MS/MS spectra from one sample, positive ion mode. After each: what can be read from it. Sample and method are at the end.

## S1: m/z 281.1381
strong (>30%): 135.0796 [C9H11O+] 149.0241 [C8H5O3+] 150.0257 151.0284 281.1384 [C15H21O5+ (precursor)]
medium (5-30%): 69.0340 [C4H5O+] 107.0852 [C8H11+] 133.0643 [C9H9O+] 147.0657 [C6H11O4+] 207.0899
Which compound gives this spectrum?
Ion C15H21O5+, likely [M+H]+ of C15H20O5; structure open. RT = 30 s

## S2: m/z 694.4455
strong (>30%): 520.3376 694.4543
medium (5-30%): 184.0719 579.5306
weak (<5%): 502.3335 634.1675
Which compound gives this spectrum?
Formula candidates: C45H60NO5+ (score 0.09, explains 62%). RT = 87 s

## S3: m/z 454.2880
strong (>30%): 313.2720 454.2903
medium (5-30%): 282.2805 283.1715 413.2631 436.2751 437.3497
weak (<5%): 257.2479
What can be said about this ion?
Precursor loses C2H8NO4P to 313.2720. Formula candidates: C21H41N3NaO6+ (score 0.09, explains 70%). RT = 91 s

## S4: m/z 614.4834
strong (>30%): 415.2529 [C18H39O10+] 614.4824 [C31H68NO10+ (precursor)]
medium (5-30%): 133.0858 [C6H13O3+]
weak (<5%): 89.0609 [C4H9O2+] 177.1121 [C8H17O4+] 221.1391 [C10H21O5+] 371.2315 597.4562 [C31H65O10+ (NH3 lost)]
What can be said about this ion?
Ion C31H68NO10+, likely [M+NH4]+ of C31H64O10; structure open. RT = 112 s.
Structure candidates for C31H64O10 [M+NH4]+, most likely first: 0.05 CCCCCCCCCCCCCOCCOCCOCCOCCOCCOCCOCCOCCOCCO; 0.05 CCCCCCCC(CCCCC)OCCOCCOCCOCCOCCOCCOCCOCCOCCO; 0.03 CCCCCCCCCCCC(C)OCCOCCOCCOCCOCCOCCOCCOCCOCCO (in silico); 0.87 other

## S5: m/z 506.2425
strong (>30%): 321.0297 [C11H15O7P2+] 377.0919 [C15H23O7P2+] 433.1530 [C19H31O7P2+ (C4H11N lost)] 489.2162 [C23H39O7P2+ (NH3 lost)]
medium (5-30%): 147.0203 [C5H8O3P+] 506.2431 [C23H42NO7P2+ (precursor)]
Annotation?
Ion C23H42NO7P2+, likely [M+NH4]+ of C23H38O7P2; structure open. RT = 124 s.
Structure candidates for C23H38O7P2 [M+NH4]+, most likely first: 0.18 CC(C)(C)c1cc(C(C)(C)C)c(OP2OCC3(CO2)COP(=O)(O)OC3)c(C(C)(C)C)c1 (in silico); 0.82 other

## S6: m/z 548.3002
strong (>30%): 119.0862 [C9H11+] 397.2026 [C24H29O5+] 531.2748 [C33H39O6+ (NH3 lost)] 548.2999 [C33H42NO6+ (precursor)]
medium (5-30%): 133.0654 [C9H9O+] 235.1491 [C18H19+] 263.1285 [C15H19O4+] 307.1190 [C16H19O6+] 411.1820 [C24H27O6+]
What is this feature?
Ion C33H42NO6+, likely [M+NH4]+ of C33H38O6; structure open. RT = 129 s

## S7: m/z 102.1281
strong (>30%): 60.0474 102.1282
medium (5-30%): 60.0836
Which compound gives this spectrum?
Best ion formula, uncertain: C6H16N+. RT = 130 s

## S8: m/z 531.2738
strong (>30%): 119.0859 [C9H11+] 531.2734 [C33H39O6+ (precursor)]
medium (5-30%): 133.0641 [C9H9O+] 397.2010 [C24H29O5+]
weak (<5%): 235.1469 [C18H19+] 243.1003 [C15H15O3+] 263.1283 [C15H19O4+] 307.1174 [C16H19O6+] 411.1780 [C24H27O6+] 472.2874
Annotation?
Best ion formula, uncertain: C33H39O6+. This ion alone may not settle the call. RT = 134 s

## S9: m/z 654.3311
strong (>30%): 581.2423 [C29H43O8P2+ (C4H11N lost)] 637.3043 [C33H51O8P2+ (NH3 lost)]
medium (5-30%): 393.0867 [C15H23O8P2+] 525.1806 [C25H35O8P2+] 654.3303 [C33H54NO8P2+ (precursor)]
weak (<5%): 337.0245
Annotation?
Tentatively CC(C)(C)c1ccc(OP2(=O)OCC3(CO2)COP(=O)(Oc2ccc(C(C)(C)C)cc2C(C)(C)C)OC3)c(C(C)(C)C)c1 (C33H50O8P2, [M+NH4]+). RT = 161 s.
Structure candidates for C33H50O8P2 [M+NH4]+, most likely first: 0.63 CC(C)(C)c1ccc(OP2(=O)OCC3(CO2)COP(=O)(Oc2ccc(C(C)(C)C)cc2C(C)(C)C)OC3)c(C(C)(C)C)c1; 0.37 other

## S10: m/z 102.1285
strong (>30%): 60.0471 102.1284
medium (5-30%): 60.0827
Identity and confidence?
Best ion formula, uncertain: C6H16N+. RT = 163 s

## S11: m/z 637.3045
strong (>30%): 581.2418 [C29H43O8P2+ (C4H8 lost)] 637.3043 [C33H51O8P2+ (precursor)]
medium (5-30%): 393.0822 525.1796 [C25H35O8P2+]
weak (<5%): 337.0239 469.1171 [C21H27O8P2+]
Which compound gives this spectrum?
Best ion formula, uncertain: C33H51O8P2+. This ion alone may not settle the call. RT = 164 s

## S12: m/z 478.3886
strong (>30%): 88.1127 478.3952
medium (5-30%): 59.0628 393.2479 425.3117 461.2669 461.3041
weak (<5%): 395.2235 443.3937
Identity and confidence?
Low-mass fragments fit 88.1127 C5H14N+. Formula candidates: C29H52NO4+ (score 0.27, explains 40%). RT = 170 s

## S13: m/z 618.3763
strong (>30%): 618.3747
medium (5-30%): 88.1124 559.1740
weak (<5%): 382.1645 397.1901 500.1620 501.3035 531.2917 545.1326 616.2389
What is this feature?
Low-mass fragments fit 88.1124 C5H14N+. RT = 170 s

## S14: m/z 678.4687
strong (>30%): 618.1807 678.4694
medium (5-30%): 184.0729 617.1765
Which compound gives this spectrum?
Best ion formula, uncertain: C35H69NO9P+. RT = 185 s

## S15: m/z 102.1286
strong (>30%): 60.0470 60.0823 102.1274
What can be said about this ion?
Best ion formula, uncertain: C6H16N+. RT = 188 s

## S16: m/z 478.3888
strong (>30%): 88.1121 [C5H14N+] 478.3865 [C29H52NO4+ (precursor)]
medium (5-30%): 167.9916 346.2943 [C19H40NO4+] 377.1957 398.2964 425.3417 [C29H45O2+ (2 H2O + NH3 lost)] 443.3525 [C29H47O3+ (H2O + NH3 lost)] 460.2356 461.3625 [C29H49O4+ (NH3 lost)]
Which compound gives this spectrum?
Best ion formula, uncertain: C29H52NO4+. RT = 190 s

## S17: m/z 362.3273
strong (>30%): 327.2887 [C20H39O3+ (H2O + NH3 lost)] 345.2986 [C20H41O4+ (NH3 lost)]
medium (5-30%): 253.2525 [C17H33O+] 271.2632 [C17H35O2+ (C3H9NO2 lost)] 362.3260 [C20H44NO4+ (precursor)]
Identity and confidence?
Likely the lipid MG 17:0 (C20H40O4, [M+NH4]+). RT = 197 s

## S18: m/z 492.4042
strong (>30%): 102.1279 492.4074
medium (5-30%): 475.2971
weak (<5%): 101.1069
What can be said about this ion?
Best ion formula, uncertain: C30H54NO4+. This scan alone may not settle the call. RT = 221 s

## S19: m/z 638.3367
strong (>30%): 621.3096 [C33H51O7P2+ (NH3 lost)]
medium (5-30%): 335.1775 453.1231 [C21H27O7P2+] 509.1854 [C25H35O7P2+] 565.2479 [C29H43O7P2+ (C4H11N lost)] 638.3365 [C33H54NO7P2+ (precursor)]
weak (<5%): 279.1151
What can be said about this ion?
Best ion formula, uncertain: C33H54NO7P2+. RT = 293 s.
Structure candidates for C33H50O7P2 [M+NH4]+, most likely first: 0.39 CC(C)(C)c1ccc(OP2OCC3(CO2)COP(=O)(Oc2ccc(C(C)(C)C)cc2C(C)(C)C)OC3)c(C(C)(C)C)c1; 0.61 other

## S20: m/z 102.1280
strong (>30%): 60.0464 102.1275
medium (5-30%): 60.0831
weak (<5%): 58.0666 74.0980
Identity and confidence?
Best ion formula, uncertain: C6H16N+. RT = 314 s

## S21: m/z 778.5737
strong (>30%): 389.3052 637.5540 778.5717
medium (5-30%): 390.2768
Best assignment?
Composition C45H81NO7P+; not identified further. RT = 434 s

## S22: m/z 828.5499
strong (>30%): 184.0730 [C5H15NO4P+] 769.4803 [C45H70O8P+ (C3H9N lost)] 828.5528 [C48H79NO8P+ (precursor)]
medium (5-30%): 185.0764 645.4872 687.6264 810.6989 811.6176
Identity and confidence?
Best ion formula, uncertain: C48H79NO8P+. Class: Glycerophospholipids. RT = 485 s

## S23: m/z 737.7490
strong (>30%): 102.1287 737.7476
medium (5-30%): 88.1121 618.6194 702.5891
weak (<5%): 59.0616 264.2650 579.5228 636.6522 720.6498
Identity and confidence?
Low-mass fragments fit 102.1287 C6H16N+, 88.1121 C5H14N+, 59.0616 C2H7N2+. RT = 523 s

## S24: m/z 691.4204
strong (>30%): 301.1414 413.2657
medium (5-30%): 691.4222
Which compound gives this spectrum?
Best ion formula, uncertain: C40H60NaO8+. This scan alone may not settle the call. RT = 530 s

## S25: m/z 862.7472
strong (>30%): 563.4658 [C35H63O5+] 577.5189 [C37H69O4+] 589.4819 [C37H65O5+] 827.7126 [C53H95O6+ (H2O + NH3 lost)] 845.7207 [C53H97O7+ (NH3 lost)] 862.7449 [C53H100NO7+ (precursor)]
medium (5-30%): 339.2884 [C21H39O3+] 571.4700 573.4866 [C37H65O4+] 575.5030 [C37H67O4+]
Which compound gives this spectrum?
Ion C53H100NO7+, likely [M+NH4]+ of C53H96O7; structure open. Class: Glycerolipids. RT = 533 s

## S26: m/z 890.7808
strong (>30%): 575.5030 [C37H67O4+] 599.5035 855.7421 [C55H99O6+ (H2O + NH3 lost)] 890.7769 [C55H104NO7+ (precursor)]
medium (5-30%): 573.4878 [C37H65O4+] 577.5182 [C37H69O4+] 601.5187 [C39H69O4+] 617.5127 [C39H69O5+] 837.7322 [C55H97O5+ (2 H2O + NH3 lost)] 873.7541 [C55H101O7+ (NH3 lost)]
Best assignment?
Best ion formula, uncertain: C55H104NO7+. RT = 548 s

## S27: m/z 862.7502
strong (>30%): 549.4861 [C35H65O4+] 589.4818 [C37H65O5+] 591.4966 [C37H67O5+] 845.7227 [C53H97O7+ (NH3 lost)] 862.7432 [C53H100NO7+ (precursor)]
medium (5-30%): 551.5026 [C35H67O4+] 563.4659 [C35H63O5+] 571.4688 575.5029 [C37H67O4+] 827.7115 [C53H95O6+ (H2O + NH3 lost)]
What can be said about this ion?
Ion C53H100NO7+, likely [M+NH4]+ of C53H96O7; structure open. Class: Glycerolipids. RT = 565 s

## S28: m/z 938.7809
strong (>30%): 577.5179 [C37H69O4+] 938.7761 [C59H104NO7+ (precursor)]
medium (5-30%): 309.2222 [C22H29O+] 576.5048 639.4972 [C41H67O5+] 665.5134 [C43H69O5+] 903.7443 [C59H99O6+ (H2O + NH3 lost)] 921.7544 [C59H101O7+ (NH3 lost)]
weak (<5%): 621.4855 [C41H65O4+] 647.5029
What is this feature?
Best ion formula, uncertain: C59H104NO7+. RT = 578 s

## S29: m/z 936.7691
strong (>30%): 936.7701 [C59H102NO7+ (precursor)]
medium (5-30%): 88.1128 575.5013 [C37H67O4+] 601.5164 [C39H69O4+] 625.5173 [C41H69O4+] 919.7345 [C59H99O7+ (NH3 lost)]
weak (<5%): 577.5145 623.4982 663.4932 901.7237 [C59H97O6+ (H2O + NH3 lost)]
Identity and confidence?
Best ion formula, uncertain: C59H102NO7+. Class: Glycerolipids. RT = 581 s

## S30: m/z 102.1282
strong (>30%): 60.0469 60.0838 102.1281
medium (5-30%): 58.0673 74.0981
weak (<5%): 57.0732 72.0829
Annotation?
Best ion formula, uncertain: C6H16N+. May be an in-source fragment. RT = 670 s

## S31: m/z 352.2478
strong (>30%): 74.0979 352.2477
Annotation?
Composition C20H34NO4+; not identified further. This scan alone may not settle the call. RT = 670 s

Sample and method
Run type: pooled QC
Method: QTOF positive mode
Project: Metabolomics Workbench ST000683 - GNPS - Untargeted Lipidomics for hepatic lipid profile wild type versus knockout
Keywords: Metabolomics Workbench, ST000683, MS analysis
